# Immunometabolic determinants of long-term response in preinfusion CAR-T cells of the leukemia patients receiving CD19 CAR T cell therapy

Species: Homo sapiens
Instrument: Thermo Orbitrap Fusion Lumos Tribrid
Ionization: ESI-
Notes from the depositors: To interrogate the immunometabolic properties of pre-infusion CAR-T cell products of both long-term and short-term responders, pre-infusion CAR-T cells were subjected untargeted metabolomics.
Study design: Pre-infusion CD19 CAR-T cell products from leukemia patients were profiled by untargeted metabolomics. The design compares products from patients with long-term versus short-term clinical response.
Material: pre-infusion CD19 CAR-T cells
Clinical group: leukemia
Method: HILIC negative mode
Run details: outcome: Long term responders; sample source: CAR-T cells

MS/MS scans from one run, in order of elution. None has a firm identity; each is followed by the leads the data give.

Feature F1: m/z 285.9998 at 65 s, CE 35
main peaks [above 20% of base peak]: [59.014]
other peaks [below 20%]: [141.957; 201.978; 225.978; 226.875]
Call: Candidate ion formulas, none certain: C5H10N3O7P2- (score 0.12, explains 70%). Small ions: 59.014 C2H3O2-.

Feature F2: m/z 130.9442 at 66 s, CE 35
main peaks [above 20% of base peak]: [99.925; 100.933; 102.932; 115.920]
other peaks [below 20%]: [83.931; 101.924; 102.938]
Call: Reads as inorganic or metal-containing ion.

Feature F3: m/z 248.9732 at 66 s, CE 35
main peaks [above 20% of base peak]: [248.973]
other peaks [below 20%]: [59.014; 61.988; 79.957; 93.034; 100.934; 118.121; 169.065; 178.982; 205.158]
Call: No confident match or formula.

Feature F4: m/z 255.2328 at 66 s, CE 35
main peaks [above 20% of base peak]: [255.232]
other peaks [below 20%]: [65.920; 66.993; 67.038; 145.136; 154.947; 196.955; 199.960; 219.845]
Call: Best ion formula, uncertain: C16H31O2-.

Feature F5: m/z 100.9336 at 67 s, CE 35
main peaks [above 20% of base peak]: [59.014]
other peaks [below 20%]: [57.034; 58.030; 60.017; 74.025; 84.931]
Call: Unknown.

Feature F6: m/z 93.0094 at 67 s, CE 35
main peaks [above 20% of base peak]: [64.006 [C3N2-•]; 65.014 [C3HN2- loss of CO]; 65.998 [C3NO- loss of HCN]; 93.009 [C4HN2O- (precursor)]]
other peaks [below 20%]: [60.017; 71.882]
Call: Tentatively 2-(hydroxymethylidene)propanedinitrile, N#CC(C#N)=CO (C4H2N2O, [M-H]-).
Ranked candidates for C4H2N2O [M-H]-: 2-(hydroxymethylidene)propanedinitrile, N#CC(C#N)=CO 0.52; none of these 0.48

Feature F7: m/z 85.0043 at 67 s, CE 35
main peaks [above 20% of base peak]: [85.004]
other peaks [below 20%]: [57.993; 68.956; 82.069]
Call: Ion C2HN2O2-, likely [M-H]- of C2H2N2O2; structure open.

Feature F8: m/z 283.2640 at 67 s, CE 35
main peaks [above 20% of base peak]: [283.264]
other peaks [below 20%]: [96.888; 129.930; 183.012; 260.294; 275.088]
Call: Best ion formula, uncertain: C18H35O2-.

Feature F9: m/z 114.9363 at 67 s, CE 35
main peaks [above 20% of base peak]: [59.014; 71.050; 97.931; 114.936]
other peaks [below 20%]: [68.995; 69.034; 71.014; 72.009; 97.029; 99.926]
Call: No annotation. The spectrum may be mixed.

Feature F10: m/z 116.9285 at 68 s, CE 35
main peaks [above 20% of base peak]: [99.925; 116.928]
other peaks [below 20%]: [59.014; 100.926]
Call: Reads as inorganic or metal-containing ion. This scan alone may not settle the call.

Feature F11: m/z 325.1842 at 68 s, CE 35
main peaks [above 20% of base peak]: [183.012 [C8H7O3S-]; 325.183 [C18H29O3S- (precursor)]]
other peaks [below 20%]: [59.013 [C2H3O2-]; 61.988; 170.004; 180.918; 184.019 [C8H8O3S-•]; 197.027 [C9H9O3S-]; 198.035; 264.939]
Call: Tentatively 4-dodecan-6-ylbenzenesulfonic acid, CCCCCCC(CCCCC)c1ccc(S(=O)(=O)O)cc1 or a related isomer (C18H30O3S, [M-H]-).
Ranked candidates for C18H30O3S [M-H]-: 4-dodecan-3-ylbenzenesulfonic acid, CCCCCCCCCC(CC)c1ccc(S(=O)(=O)O)cc1 0.30; 4-dodecan-2-ylbenzenesulfonic acid, CCCCCCCCCCC(C)c1ccc(S(=O)(=O)O)cc1 0.09; 4-dodecan-6-ylbenzenesulfonic acid, CCCCCCC(CCCCC)c1ccc(S(=O)(=O)O)cc1 0.03; 4-(4,6,8-trimethylnonan-3-yl)benzenesulfonic acid, CCC(c1ccc(S(=O)(=O)O)cc1)C(C)CC(C)CC(C)C 0.03; none of these 0.55

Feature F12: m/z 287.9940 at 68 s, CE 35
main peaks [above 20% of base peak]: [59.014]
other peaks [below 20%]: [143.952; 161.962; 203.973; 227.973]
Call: Candidate ion formulas, none certain: C8H8N3O5P2- (score 0.08, explains 100%). Precursor loses C2H4O2 to 227.973. Small ions: 59.014 C2H3O2-.

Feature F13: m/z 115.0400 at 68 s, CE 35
main peaks [above 20% of base peak]: [59.014 [C2H3O2- loss of C3H4O]; 71.014 [C3H3O2- loss of C2H4O]; 71.050 [C4H7O- loss of CO2]; 97.931; 115.040 [C5H7O3- (precursor)]]
other peaks [below 20%]: [68.995; 87.020; 87.056; 97.029 [C5H5O2- loss of H2O]; 99.926]
Call: The ion is C5H7O3-. The spectrum may be mixed.

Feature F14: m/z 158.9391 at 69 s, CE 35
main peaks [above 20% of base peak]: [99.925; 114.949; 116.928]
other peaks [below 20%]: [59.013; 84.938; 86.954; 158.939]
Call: Reads as inorganic or metal-containing ion.

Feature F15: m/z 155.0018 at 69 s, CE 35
main peaks [above 20% of base peak]: [59.014 [C2H3O2- loss of CH4O3S]]
Call: Best ion formula, uncertain: C3H7O5S-. This spectrum alone may not be enough to confirm it.
Ranked candidates for C3H8O5S [M-H]-: LLQ, O=S(=O)(O)CC(O)CO 0.45; 2,2-dihydroxypropane-1-sulfonic acid, CC(O)(O)CS(=O)(=O)O 0.03; none of these 0.52
